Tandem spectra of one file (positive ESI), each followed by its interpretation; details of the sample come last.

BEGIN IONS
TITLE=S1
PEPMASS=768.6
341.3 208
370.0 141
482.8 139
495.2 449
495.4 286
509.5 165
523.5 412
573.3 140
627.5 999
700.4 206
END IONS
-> Best ion formula, uncertain: C43H79NO8P+. It comes off at 38.3 min.

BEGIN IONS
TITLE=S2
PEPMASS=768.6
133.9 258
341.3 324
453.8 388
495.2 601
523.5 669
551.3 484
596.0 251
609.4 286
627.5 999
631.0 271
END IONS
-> Best ion formula, uncertain: C43H79NO8P+. It comes off at 39.6 min.

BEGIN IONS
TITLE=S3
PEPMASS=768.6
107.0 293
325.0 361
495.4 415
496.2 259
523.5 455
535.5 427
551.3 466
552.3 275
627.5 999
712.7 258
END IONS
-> Probably PE 38:4, C43H78NO8P, as [M+H]+. It comes off at 40.5 min.

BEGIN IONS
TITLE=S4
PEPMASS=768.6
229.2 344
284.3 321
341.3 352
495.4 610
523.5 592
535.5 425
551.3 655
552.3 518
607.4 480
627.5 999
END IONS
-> Ion C43H79NO8P+, likely [M+H]+ of C43H78NO8P; structure open. It comes off at 40.9 min.

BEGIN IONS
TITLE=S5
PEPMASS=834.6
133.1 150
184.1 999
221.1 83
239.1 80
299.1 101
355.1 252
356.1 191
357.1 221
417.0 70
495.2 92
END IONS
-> Ion C48H85NO8P+, likely [M+H]+ of C48H84NO8P; structure open. Class: Glycerophospholipids. It comes off at 41.1 min.

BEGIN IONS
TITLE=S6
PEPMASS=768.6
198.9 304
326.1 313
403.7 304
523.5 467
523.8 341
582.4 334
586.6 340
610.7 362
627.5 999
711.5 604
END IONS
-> Probably PE 38:4, C43H78NO8P, as [M+H]+. It comes off at 42.3 min.

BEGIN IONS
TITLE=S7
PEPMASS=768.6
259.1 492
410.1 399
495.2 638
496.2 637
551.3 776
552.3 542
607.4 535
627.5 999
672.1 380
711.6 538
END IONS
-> Best ion formula, uncertain: C43H79NO8P+. It comes off at 43.3 min.

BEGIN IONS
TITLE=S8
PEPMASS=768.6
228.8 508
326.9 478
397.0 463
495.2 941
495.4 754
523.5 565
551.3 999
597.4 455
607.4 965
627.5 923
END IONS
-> Best ion formula, uncertain: C43H79NO8P+. It comes off at 43.8 min.

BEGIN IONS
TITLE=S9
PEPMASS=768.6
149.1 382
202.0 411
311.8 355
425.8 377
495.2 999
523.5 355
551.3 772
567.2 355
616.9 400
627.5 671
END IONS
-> Best ion formula, uncertain: C43H79NO8P+. It comes off at 45.1 min.

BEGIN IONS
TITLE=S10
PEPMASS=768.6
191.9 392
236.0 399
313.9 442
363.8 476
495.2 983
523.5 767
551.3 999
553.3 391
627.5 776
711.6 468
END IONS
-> Best ion formula, uncertain: C43H79NO8P+. It comes off at 45.8 min.

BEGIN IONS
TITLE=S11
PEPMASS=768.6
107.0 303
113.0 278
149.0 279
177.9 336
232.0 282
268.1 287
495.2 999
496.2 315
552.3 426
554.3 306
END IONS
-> Best ion formula, uncertain: C43H79NO8P+. It comes off at 47.3 min.

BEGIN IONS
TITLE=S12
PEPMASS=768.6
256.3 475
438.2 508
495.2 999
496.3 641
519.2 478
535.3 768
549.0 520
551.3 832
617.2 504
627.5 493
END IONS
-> Best ion formula, uncertain: C43H79NO8P+. It comes off at 50.7 min.

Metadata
Organism or sample type: Mus musculus
Instrument: LTQ Orbitrap Velos
Preparation in this study: Reverse-phase LC on LTQ Orbitrap Velos, HCD fragmentation, positive mode; mouse liver lipid extract and diacylglycerol standards.
This injection: material: liver; method: positive mode HCD, inclusion list long gradient
Study: MetaboLights MTBLS462 - GNPS Lipid Data Analyzer: Novel lipid species and identification of regio-isomeric lipid species (HCD characterization and regioisomer detection)
Keywords: GNPS Metabolomics MetaboLights
